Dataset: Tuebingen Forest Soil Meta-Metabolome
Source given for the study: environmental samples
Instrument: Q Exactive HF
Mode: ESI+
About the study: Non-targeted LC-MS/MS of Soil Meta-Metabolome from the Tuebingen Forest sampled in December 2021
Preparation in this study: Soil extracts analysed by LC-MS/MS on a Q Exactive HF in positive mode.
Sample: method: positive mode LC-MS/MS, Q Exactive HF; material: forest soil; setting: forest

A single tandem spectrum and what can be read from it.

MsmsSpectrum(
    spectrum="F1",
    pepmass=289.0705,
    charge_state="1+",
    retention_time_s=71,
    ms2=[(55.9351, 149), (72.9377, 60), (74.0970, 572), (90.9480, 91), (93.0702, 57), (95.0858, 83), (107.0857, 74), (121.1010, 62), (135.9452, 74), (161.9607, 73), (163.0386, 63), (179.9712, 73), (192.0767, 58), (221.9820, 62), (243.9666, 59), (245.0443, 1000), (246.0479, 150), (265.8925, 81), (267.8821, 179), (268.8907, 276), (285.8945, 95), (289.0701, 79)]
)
Ion formula probably C15H13O6+. Some main peaks are unassigned, so the spectrum may be mixed.
